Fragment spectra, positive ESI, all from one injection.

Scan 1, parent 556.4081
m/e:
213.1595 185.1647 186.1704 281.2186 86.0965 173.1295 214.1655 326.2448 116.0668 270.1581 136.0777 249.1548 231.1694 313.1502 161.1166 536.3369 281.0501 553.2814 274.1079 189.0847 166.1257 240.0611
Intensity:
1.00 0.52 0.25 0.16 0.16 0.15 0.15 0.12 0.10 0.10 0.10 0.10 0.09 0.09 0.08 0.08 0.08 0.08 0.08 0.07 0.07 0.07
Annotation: Small ions: 161.1166 C8H17O3+, 86.0965 C5H12N+. tR 242 s.

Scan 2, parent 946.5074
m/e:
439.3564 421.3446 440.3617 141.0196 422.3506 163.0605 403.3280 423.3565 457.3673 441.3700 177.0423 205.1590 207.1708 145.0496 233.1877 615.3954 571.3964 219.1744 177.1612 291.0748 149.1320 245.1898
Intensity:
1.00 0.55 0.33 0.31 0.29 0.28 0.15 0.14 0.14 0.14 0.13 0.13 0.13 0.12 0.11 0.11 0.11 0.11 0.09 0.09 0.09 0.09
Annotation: Small ions: 149.1320 C11H17+. tR 253 s.

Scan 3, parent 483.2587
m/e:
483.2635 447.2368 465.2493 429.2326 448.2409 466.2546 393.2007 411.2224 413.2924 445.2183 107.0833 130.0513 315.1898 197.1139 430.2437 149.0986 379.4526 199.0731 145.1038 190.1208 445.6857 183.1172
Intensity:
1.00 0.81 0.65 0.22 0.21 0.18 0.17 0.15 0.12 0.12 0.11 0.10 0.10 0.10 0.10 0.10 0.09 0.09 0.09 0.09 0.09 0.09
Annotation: Precursor loses 2 H2O to 447.2368. tR 287 s.

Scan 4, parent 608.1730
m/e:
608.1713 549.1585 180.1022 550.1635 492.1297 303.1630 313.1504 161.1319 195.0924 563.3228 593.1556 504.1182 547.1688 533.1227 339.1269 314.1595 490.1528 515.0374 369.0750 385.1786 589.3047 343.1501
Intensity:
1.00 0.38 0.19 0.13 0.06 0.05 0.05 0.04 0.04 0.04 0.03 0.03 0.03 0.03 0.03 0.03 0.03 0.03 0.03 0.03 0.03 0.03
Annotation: Small ions: 161.1319 C12H17+. tR 274 s.

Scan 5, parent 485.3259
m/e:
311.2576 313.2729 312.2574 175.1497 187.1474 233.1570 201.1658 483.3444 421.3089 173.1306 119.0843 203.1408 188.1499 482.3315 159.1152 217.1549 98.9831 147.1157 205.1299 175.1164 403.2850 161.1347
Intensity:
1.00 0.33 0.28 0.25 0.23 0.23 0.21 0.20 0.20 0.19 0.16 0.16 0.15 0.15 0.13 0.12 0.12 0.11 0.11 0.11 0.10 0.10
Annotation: The ion is C30H45O5+. tR 394 s.

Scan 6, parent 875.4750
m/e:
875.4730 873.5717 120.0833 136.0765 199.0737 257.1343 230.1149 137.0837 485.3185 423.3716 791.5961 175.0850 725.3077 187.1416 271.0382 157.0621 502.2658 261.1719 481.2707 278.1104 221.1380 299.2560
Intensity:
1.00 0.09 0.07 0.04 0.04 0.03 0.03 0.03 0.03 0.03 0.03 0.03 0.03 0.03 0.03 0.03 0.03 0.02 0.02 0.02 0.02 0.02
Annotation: Ion formula probably C45H72NaO15+. Another ion of the same compound would help confirm this. tR 354 s.

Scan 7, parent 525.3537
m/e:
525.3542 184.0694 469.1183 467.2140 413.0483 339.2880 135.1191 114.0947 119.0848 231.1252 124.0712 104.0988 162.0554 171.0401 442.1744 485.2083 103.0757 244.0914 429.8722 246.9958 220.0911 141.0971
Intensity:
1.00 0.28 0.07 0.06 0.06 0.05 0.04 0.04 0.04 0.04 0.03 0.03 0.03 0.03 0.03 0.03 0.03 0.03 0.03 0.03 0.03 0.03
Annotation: Small ions: 119.0848 C9H11+, 103.0757 C5H11O2+. tR 407 s.

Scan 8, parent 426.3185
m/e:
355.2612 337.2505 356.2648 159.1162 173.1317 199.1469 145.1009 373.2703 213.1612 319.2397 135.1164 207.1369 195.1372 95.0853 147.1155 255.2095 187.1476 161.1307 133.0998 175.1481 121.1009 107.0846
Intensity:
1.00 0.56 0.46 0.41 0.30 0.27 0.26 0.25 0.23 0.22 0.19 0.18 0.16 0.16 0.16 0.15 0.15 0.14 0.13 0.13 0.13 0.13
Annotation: Likely Muricholic acid, CC(CCC(=O)O)C1CCC2C3C(O)C(O)C4CC(O)CCC4(C)C3CCC12C (C24H40O5, [M+NH4]+). Class: Steroids and steroid derivatives. Confidence 0.71. tR 291 s.
Peaks: 95.0853: C7H11+; 107.0846: C8H11+; 121.1009: C9H13+; 133.0998: C10H13+; 135.1164: C10H15+; 145.1009: C11H13+; 147.1155: C11H15+; 159.1162: C12H15+; 173.1317: C13H17+; 175.1481: C13H19+; 187.1476: C14H19+; 195.1372: C12H19O2+; 199.1469: C15H19+; 207.1369: C13H19O2+; 337.2505: C24H33O+ loss of H11NO4; 355.2612: C24H35O2+ loss of H9NO3
Ranked candidates for C24H40O5 [M+NH4]+: Muricholic acid, CC(CCC(=O)O)C1CCC2C3C(O)C(O)C4CC(O)CCC4(C)C3CCC12C 71%; CC(CCC(=O)O)C1CCC2C3C(O)CC4CC(O)CCC4(C)C3C(O)CC12C 5%; not listed 24%

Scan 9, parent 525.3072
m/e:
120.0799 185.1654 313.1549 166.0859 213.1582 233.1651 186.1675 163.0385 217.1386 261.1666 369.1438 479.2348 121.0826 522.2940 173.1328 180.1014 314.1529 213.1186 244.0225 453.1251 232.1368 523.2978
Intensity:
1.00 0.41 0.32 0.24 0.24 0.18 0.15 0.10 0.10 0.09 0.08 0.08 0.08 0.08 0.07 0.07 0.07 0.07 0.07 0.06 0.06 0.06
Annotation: Ion formula probably C29H41N4O5+. Confidence 0.56. tR 244 s.
Peaks: 120.0799: C8H10N+; 163.0385: C9H7O3+; 166.0859: C9H12NO2+; 173.1328: C13H17+; 180.1014: C10H14NO2+; 213.1186: C5H17N4O5+; 213.1582: C11H21N2O2+; 233.1651: C14H21N2O+; 313.1549: C18H21N2O3+; 369.1438: C20H21N2O5+

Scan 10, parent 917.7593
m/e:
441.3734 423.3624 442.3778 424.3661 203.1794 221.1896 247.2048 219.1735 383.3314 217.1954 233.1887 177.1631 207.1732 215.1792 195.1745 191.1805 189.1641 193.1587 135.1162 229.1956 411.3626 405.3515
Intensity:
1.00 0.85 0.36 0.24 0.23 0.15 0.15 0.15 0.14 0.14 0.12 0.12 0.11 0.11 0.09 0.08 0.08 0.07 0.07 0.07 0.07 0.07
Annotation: The ion is C60H101O6+. Class: Prenol lipids. Confidence 0.97. tR 441 s.
Peaks: 135.1162: C10H15+; 177.1631: C13H21+; 189.1641: C14H21+; 193.1587: C13H21O+; 195.1745: C13H23O+; 203.1794: C15H23+; 207.1732: C14H23O+; 215.1792: C16H23+; 217.1954: C16H25+; 219.1735: C15H23O+; 221.1896: C15H25O+; 233.1887: C16H25O+; 247.2048: C17H27O+; 383.3314: C27H43O+; 405.3515: C30H45+; 411.3626: C29H47O+; 423.3624: C30H47O+

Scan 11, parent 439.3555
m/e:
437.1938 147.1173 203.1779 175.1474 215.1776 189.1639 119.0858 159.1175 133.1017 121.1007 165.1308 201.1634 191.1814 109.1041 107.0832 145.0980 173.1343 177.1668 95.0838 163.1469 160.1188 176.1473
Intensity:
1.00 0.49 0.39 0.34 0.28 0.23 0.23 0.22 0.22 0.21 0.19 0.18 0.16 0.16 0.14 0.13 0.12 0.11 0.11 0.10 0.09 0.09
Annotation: The ion is C30H47O2+. tR 343 s.

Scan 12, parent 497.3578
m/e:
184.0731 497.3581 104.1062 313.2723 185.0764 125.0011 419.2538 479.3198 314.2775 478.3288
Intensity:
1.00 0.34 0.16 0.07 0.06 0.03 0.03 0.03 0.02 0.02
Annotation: Small ions: 104.1062 C5H14NO+. Tentative formulas, best first: C27H49N2O6+ 0.46. tR 392 s.

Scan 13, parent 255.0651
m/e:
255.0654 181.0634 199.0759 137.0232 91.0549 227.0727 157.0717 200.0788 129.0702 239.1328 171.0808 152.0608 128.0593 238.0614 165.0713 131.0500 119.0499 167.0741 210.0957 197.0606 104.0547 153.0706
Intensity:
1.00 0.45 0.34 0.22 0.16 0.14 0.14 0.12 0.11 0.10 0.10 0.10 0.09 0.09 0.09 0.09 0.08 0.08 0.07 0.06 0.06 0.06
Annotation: [M+H]+ of C15H10O4; a weak lead is Daidzein, O=c1c(-c2ccc(O)cc2)coc2cc(O)ccc12 or something close to it. tR 234 s.

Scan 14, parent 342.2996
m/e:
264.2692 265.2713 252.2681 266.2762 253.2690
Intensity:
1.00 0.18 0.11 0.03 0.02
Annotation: The ion is C20H40NO3+. Another ion of the same compound would help confirm this. tR 421 s.

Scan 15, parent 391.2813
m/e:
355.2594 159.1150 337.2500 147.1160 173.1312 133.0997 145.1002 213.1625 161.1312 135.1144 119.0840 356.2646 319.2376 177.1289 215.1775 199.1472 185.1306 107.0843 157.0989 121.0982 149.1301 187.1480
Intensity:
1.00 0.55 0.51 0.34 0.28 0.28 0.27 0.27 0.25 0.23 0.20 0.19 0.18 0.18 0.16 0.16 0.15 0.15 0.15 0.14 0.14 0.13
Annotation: Ion formula probably C22H40NaO4+. This scan alone may not settle the call. Confidence 0.76. tR 291 s.
Peaks: 107.0843: C8H11+; 133.0997: C10H13+; 145.1002: C11H13+; 147.1160: C11H15+; 161.1312: C12H17+; 173.1312: C13H17+; 187.1480: C14H19+; 199.1472: C15H19+; 213.1625: C16H21+

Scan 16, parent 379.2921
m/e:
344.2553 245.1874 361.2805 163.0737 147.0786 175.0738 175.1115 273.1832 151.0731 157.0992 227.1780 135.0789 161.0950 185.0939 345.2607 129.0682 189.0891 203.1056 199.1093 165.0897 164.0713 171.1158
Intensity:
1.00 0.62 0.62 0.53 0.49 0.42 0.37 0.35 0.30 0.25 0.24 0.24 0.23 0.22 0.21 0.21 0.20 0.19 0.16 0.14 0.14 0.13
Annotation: Precursor loses H2O to 361.2805, H2O + NH3 to 344.2553. Small ions: 171.1158 C13H15+. tR 290 s.

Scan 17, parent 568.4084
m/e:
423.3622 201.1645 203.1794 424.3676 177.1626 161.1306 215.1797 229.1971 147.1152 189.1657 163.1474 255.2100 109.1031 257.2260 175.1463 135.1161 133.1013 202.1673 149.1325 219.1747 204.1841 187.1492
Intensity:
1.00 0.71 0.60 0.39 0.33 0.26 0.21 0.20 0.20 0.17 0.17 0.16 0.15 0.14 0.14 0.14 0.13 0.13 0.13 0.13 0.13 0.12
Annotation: Ion formula probably C36H55O5+. What was isolated is the M+1 isotope of that ion. Confidence 0.50. tR 465 s.

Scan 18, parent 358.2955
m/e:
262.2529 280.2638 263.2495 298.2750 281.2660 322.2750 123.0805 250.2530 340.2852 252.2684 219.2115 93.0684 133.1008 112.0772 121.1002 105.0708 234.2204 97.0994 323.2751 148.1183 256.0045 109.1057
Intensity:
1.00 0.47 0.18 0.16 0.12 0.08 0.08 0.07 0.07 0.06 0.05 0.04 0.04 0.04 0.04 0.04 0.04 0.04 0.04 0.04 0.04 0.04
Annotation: The ion is C20H40NO4+. This scan alone may not settle the call. Confidence 0.93. tR 381 s.
Peaks: 121.1002: C9H13+; 123.0805: C8H11O+; 133.1008: C10H13+; 250.2530: C17H32N+; 252.2684: C17H34N+; 262.2529: C18H32N+ loss of C2H8O4; 280.2638: C18H34NO+ loss of C2H6O3

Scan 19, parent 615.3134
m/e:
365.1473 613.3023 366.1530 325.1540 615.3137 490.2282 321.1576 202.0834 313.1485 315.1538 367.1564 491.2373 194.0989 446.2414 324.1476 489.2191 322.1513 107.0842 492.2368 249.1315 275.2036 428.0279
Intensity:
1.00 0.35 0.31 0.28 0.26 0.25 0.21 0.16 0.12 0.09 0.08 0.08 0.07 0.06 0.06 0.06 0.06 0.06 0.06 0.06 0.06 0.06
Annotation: [M+Na]+ of C33H44N4O6; best candidate, uncertain: Urobilinogen, CCC1=C(C)C(Cc2[nH]c(Cc3[nH]c(CC4NC(=O)C(C)=C4CC)c(C)c3CCC(=O)O)c(CCC(=O)O)c2C)NC1=O. Class: Tetrapyrroles and derivatives. Confidence 0.56. tR 250 s.
Peaks: 107.0842: C8H11+; 202.0834: C10H13NNaO2+; 315.1538: C14H23N2O6+; 322.1513: C17H21N3NaO2+; 324.1476: C22H18N3+; 490.2282: C26H33N3NaO5+; 492.2368: C29H34NO6+; 615.3137: C33H44N4NaO6+ (precursor)
Ranked candidates for C33H44N4O6 [M+Na]+: Urobilinogen, CCC1=C(C)C(Cc2[nH]c(Cc3[nH]c(CC4NC(=O)C(C)=C4CC)c(C)c3CCC(=O)O)c(CCC(=O)O)c2C)NC1=O 56%; CCC1=C(C)C(Cc2[nH]c(Cc3[nH]c(CC4NC(=O)C(CC)=C4C)c(C)c3CCC(=O)O)c(CCC(=O)O)c2C)NC1=O 5%; not listed 39%

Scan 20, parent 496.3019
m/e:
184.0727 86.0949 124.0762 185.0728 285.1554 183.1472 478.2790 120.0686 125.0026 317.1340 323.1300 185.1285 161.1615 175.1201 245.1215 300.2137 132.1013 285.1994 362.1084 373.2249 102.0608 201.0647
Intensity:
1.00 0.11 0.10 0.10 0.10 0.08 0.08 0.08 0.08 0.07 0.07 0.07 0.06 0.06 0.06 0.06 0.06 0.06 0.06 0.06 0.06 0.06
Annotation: Tentatively the lipid PC 15:0 (C23H46NO8P, [M+H]+). Confidence 0.59. tR 240 s.
Peaks: 124.0762: C7H10NO+; 132.1013: C6H14NO2+; 184.0727: C5H15NO4P+; 317.1340: C11H26O8P+

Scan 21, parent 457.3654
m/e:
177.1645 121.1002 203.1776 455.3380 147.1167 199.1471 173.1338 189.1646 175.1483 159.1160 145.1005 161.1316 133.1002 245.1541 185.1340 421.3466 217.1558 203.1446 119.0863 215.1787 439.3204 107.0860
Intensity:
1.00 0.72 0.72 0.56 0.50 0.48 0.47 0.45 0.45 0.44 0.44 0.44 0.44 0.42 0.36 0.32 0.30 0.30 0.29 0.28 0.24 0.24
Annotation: The ion is C30H49O3+. This scan alone may not settle the call. tR 429 s.

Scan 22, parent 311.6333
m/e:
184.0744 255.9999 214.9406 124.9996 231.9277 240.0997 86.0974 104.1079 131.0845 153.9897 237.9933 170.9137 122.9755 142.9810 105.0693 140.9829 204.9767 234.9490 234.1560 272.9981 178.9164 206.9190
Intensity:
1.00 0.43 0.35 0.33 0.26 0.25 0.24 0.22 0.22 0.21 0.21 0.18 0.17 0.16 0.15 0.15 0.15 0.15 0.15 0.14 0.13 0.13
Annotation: Small ions: 105.0693 C8H9+. tR 380 s.

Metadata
Organism: Mus musculus
MS platform: impact
Material: caecum tissue
Method: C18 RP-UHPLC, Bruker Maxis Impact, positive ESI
Extract: methanol-water (1:1)
Health: healthy
Title: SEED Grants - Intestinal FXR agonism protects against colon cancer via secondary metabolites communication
Tags: SEED Grants, Mouse, GNPS, Metabolomics
MassIVE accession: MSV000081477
